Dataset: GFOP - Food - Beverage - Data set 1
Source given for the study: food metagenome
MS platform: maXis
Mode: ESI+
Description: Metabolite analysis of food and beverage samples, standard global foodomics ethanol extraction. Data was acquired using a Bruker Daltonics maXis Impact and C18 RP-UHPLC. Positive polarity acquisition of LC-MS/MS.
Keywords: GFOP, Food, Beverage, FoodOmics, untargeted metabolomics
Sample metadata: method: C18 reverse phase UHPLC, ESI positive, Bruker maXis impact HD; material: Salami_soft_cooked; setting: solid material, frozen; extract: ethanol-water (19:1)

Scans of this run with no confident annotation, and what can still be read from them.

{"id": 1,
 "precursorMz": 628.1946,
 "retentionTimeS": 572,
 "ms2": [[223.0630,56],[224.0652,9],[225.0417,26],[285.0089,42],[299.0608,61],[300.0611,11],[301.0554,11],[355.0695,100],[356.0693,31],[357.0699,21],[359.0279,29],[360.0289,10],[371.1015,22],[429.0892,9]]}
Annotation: Reads as siloxane background ion.

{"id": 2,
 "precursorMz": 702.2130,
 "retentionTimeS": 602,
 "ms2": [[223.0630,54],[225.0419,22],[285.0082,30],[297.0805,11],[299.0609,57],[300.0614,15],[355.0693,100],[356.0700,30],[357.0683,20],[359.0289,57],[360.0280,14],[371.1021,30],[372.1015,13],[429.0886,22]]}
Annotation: Reads as siloxane background ion.

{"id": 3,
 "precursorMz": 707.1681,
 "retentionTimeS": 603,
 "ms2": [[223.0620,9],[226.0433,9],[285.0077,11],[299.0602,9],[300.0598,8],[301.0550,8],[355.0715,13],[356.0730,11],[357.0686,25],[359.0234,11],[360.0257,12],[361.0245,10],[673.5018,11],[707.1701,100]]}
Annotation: Reads as siloxane background ion. This scan alone may not settle the call.

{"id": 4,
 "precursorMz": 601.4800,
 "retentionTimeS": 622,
 "ms2": [[284.8124,4],[303.2314,3,"C20H31O2+"],[321.2383,28],[322.2461,8],[599.4483,4],[601.4800,100,"C36H66NaO5+ precursor"]]}
Annotation: Best ion formula, uncertain: C36H66NaO5+. This scan alone may not settle the call.

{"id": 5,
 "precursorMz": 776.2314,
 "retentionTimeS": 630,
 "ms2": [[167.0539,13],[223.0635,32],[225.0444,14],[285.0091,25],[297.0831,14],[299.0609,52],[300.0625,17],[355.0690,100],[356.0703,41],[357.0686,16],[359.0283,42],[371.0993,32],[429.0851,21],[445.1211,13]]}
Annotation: Reads as siloxane background ion.

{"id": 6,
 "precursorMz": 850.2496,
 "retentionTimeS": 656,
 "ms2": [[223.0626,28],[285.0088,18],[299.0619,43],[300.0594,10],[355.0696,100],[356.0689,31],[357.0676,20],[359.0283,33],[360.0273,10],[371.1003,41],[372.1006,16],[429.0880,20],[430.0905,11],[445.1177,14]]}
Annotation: Reads as siloxane background ion.

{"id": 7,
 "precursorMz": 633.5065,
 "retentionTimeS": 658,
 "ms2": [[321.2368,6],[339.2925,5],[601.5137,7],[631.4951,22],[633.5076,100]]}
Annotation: Best ion formula, uncertain: C39H69O6+. This scan alone may not settle the call.

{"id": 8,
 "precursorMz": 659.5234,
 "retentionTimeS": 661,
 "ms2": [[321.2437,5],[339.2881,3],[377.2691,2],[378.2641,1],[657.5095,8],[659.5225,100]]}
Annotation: Best ion formula, uncertain: C39H72NaO6+. This scan alone may not settle the call.

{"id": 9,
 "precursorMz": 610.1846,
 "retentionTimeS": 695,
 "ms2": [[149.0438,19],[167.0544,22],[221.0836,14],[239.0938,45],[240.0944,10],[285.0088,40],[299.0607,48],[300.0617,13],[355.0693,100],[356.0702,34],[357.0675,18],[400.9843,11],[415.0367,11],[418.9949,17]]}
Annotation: Reads as siloxane background ion.

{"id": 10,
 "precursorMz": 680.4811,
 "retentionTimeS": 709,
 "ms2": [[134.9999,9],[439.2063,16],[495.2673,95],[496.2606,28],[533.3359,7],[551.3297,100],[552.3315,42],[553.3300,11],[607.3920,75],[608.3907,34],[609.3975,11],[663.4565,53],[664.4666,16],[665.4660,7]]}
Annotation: Best ion formula, uncertain: C42H67NO4P+.

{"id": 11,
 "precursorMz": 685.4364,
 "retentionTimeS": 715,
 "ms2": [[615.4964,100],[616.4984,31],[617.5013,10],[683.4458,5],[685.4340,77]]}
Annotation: Best ion formula, uncertain: C42H63NaO4P+. Another ion of the same compound would help confirm this. Some main peaks are unassigned, so the spectrum may be mixed.

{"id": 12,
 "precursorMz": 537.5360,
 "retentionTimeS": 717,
 "ms2": [[281.2955,14,"C18H37N2+"],[282.2778,100,"C18H36NO+"],[283.2823,27],[299.3047,27,"C18H39N2O+"],[300.3078,7],[537.5347,5,"C34H69N2O2+ precursor"]]}
Annotation: Tentatively N-[2-(hexadecanoylamino)ethyl]hexadecanamide, CCCCCCCCCCCCCCCC(=O)NCCNC(=O)CCCCCCCCCCCCCCC or a related isomer (C34H68N2O2, [M+H]+). Class: Fatty Acyls.
Structure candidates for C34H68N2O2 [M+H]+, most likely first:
- 68% N-[2-(hexadecanoylamino)ethyl]hexadecanamide, CCCCCCCCCCCCCCCC(=O)NCCNC(=O)CCCCCCCCCCCCCCC
- 32% none of these

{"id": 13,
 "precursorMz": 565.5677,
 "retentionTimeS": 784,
 "ms2": [[135.0005,13],[281.2936,15,"C18H37N2+"],[282.2791,100,"C18H36NO+"],[283.2825,22],[299.3038,18,"C18H39N2O+"],[309.3275,15],[310.3098,93,"C20H40NO+"],[311.3126,23],[327.3380,21],[328.3412,5],[563.3088,5],[565.5645,10,"C36H73N2O2+ precursor"]]}
Annotation: Tentatively N-[2-(hexadecanoylamino)ethyl]octadecanamide, CCCCCCCCCCCCCCCCCC(=O)NCCNC(=O)CCCCCCCCCCCCCCC or a related isomer (C36H72N2O2, [M+H]+). Class: Fatty Acyls.
Structure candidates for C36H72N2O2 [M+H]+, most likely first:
- 64% N-[2-(hexadecanoylamino)ethyl]octadecanamide, CCCCCCCCCCCCCCCCCC(=O)NCCNC(=O)CCCCCCCCCCCCCCC
- 36% none of these

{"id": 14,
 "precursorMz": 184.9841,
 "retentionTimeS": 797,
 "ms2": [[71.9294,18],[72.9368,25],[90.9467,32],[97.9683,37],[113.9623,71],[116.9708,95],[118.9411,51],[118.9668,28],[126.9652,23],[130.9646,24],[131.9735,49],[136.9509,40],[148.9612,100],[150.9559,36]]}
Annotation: Reads as inorganic or metal-containing ion.

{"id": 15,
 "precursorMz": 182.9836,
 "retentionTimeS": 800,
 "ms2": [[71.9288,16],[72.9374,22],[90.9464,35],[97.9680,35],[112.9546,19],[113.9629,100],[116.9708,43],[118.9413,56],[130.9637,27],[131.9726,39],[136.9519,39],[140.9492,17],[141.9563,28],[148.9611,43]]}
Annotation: Reads as inorganic or metal-containing ion.
